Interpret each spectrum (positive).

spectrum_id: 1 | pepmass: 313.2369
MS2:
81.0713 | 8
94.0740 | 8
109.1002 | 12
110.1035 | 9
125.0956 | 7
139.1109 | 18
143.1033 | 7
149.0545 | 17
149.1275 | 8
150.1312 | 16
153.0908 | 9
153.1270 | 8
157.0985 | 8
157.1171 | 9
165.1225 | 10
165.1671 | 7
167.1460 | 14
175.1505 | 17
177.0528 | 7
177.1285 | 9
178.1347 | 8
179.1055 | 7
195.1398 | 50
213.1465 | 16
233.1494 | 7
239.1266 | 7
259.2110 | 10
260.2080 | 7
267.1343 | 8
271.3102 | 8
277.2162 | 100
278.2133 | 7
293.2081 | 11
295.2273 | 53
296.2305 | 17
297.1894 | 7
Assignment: Ion C18H33O4+, likely [M+H]+ of C18H32O4; structure open. Class: Fatty Acyls. Estimated probability 0.82. Observed at 4.2 min.
Peak formulas, by exact mass: 295.2273 C18H31O3+ (H2O lost); 277.2162 C18H29O2+ (2 H2O lost); 213.1465 C12H21O3+; 153.1270 C10H17O+; 153.0908 C9H13O2+; 139.1109 C9H15O+; 125.0956 C8H13O+; 109.1002 C8H13+

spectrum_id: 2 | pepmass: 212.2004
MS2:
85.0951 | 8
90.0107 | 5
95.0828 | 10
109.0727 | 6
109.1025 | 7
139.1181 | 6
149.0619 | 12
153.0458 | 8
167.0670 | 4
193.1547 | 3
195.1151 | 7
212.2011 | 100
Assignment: Ion formula probably C13H26NO+. Observed at 4.0 min.

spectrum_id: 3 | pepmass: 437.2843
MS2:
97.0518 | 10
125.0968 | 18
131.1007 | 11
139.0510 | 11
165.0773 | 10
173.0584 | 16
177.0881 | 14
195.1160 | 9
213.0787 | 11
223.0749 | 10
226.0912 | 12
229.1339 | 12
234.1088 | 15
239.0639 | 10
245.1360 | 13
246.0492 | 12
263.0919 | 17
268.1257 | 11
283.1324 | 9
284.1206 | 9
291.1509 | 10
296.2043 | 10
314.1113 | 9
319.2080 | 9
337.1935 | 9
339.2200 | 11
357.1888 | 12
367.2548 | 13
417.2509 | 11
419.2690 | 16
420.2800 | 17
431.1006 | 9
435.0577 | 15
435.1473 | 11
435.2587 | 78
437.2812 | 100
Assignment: Fragments with one fitting formula: 125.0968 C8H13O+. Observed at 4.0 min.

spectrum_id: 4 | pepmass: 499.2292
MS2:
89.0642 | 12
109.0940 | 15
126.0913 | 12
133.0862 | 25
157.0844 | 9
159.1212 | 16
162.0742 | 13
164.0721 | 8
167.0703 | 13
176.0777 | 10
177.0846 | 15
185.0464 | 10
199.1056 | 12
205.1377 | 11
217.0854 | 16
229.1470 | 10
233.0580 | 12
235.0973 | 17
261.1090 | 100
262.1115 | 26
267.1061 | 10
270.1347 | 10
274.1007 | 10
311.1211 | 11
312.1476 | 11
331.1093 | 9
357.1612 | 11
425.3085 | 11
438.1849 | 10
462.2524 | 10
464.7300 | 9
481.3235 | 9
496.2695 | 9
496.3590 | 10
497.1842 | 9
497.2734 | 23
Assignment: Ion formula probably C26H36NaO8+. This scan alone may not settle the call. Observed at 4.1 min.

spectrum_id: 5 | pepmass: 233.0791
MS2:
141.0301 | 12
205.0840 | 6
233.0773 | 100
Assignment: Ion formula probably C11H14NaO4+. This scan alone may not settle the call. Estimated probability 0.88. Observed at 3.8 min.
Possible structures for C11H14O4 [M+Na]+ (probability): Terrestric acid, CCC1CCC(=C2C(=O)OC(C)C2=O)O1 (22%); 2-(2-phenylmethoxyethoxy)acetic acid, O=C(O)COCCOCc1ccccc1 (4%); not listed (74%)
Peak formulas, by exact mass: 233.0773 C11H14NaO4+ (precursor); 205.0840 C10H14NaO3+ (CO lost); 141.0301 C8H6NaO+ (C3H8O3 lost)

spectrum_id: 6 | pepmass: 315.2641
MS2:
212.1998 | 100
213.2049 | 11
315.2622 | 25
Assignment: [M+H]+ of C17H34N2O3; best candidate, uncertain: 2-[3-(decanoylamino)propyl-dimethylazaniumyl]acetate, CCCCCCCCCC(=O)NCCC[N+](C)(C)CC(=O)[O-]. Estimated probability 0.68. Observed at 4.0 min.
Possible structures for C17H34N2O3 [M+H]+ (probability): 2-[3-(decanoylamino)propyl-dimethylazaniumyl]acetate, CCCCCCCCCC(=O)NCCC[N+](C)(C)CC(=O)[O-] (68%); not listed (32%)
Peak formulas, by exact mass: 315.2622 C17H35N2O3+ (precursor); 212.1998 C13H26NO+

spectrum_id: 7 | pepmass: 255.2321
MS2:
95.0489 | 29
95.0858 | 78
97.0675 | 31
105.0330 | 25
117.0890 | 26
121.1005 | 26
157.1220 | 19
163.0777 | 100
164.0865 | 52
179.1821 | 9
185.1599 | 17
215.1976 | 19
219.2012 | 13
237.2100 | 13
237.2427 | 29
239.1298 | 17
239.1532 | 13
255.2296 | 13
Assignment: Composition C16H31O2+; not identified further. This scan alone may not settle the call. Much of the strong signal is not assigned to this ion. Observed at 4.1 min.

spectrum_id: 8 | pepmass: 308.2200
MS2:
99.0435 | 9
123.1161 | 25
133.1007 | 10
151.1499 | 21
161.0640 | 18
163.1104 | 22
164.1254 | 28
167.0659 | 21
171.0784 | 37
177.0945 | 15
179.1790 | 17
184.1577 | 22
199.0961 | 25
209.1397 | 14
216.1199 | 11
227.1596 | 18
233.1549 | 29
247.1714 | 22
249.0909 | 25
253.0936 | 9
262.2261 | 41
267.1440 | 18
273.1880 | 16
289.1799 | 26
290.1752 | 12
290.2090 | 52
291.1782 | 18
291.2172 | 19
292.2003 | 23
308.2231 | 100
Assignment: Ion formula probably C18H30NO3+. This scan alone may not settle the call. Much of the strong signal is not assigned to this ion. Observed at 3.9 min.

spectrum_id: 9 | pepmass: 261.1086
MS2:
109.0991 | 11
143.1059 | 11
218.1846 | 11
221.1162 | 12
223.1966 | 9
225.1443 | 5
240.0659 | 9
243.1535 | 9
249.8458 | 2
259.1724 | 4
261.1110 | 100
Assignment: Ion formula probably C13H18NaO4+. This scan alone may not settle the call. Observed at 3.9 min.

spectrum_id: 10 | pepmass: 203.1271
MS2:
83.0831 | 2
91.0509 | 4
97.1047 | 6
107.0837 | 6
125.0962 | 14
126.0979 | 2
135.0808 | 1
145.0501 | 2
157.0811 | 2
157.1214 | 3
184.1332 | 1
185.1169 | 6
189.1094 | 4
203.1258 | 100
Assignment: Composition C10H19O4+; not identified further. This scan alone may not settle the call. Observed at 3.9 min.

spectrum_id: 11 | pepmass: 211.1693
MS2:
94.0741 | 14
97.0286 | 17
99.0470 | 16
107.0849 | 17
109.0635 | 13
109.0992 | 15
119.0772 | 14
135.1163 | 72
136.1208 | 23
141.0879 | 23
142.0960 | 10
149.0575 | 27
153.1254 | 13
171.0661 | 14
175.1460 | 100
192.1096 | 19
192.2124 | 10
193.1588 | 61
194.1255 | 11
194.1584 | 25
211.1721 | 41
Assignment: Ion C13H23O2+, likely [M+H]+ of C13H22O2; structure open. Observed at 3.9 min.

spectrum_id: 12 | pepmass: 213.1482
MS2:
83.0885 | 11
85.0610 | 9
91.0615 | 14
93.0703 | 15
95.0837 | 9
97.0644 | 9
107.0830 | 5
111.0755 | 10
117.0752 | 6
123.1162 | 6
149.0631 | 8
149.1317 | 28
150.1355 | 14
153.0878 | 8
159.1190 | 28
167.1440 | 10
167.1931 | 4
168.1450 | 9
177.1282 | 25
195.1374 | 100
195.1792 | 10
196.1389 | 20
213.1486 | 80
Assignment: Ion C12H21O3+, likely [M+H]+ of C12H20O3; structure open. This scan alone may not settle the call. Estimated probability 0.73. Observed at 4.2 min.
Peak formulas, by exact mass: 213.1486 C12H21O3+ (precursor); 195.1374 C12H19O2+ (H2O lost); 177.1282 C12H17O+ (2 H2O lost); 167.1440 C11H19O+ (CH2O2 lost); 149.1317 C11H17+ (CH2O2 + H2O lost); 123.1162 C9H15+ (C3H6O3 lost); 97.0644 C6H9O+; 93.0703 C7H9+

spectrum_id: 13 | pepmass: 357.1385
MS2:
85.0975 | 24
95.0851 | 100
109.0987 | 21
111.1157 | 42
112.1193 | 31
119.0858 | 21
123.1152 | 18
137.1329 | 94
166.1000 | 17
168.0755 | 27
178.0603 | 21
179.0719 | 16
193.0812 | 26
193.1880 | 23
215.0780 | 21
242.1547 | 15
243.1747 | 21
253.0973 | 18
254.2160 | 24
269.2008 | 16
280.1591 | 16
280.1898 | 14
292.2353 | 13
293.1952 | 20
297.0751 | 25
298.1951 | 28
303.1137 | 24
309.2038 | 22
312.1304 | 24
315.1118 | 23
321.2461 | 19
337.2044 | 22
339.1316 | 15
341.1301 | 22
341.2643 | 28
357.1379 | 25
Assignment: Fragments with one fitting formula: 137.1329 C10H17+, 119.0858 C9H11+, 111.1157 C8H15+, 95.0851 C7H11+. Observed at 3.9 min.

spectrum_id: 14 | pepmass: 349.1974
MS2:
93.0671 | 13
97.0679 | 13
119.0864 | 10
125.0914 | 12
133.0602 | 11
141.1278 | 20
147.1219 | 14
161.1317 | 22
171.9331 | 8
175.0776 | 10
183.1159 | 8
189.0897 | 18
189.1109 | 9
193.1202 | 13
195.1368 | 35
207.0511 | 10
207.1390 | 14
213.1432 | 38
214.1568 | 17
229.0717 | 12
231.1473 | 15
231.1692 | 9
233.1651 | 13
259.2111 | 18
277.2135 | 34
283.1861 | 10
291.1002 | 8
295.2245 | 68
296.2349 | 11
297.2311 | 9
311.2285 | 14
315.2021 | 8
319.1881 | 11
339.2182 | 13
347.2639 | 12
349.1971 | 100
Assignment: Ion formula probably C20H29O5+. This scan alone may not settle the call. Observed at 4.1 min.

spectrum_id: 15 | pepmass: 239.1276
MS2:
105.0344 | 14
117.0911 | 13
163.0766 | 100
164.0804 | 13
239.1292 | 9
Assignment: Ion formula probably C13H19O4+. This scan alone may not settle the call. Observed at 4.1 min.

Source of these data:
Source: Homo sapiens
Instrument: maXis
Preparation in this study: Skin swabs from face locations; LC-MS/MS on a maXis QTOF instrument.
Time: day 1, 24 hours after first use
Treatment: Colgate facial cleanser
Material: facial skin swab
Title: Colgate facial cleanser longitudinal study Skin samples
Keywords: Facial cleanser, skin, temporal
MassIVE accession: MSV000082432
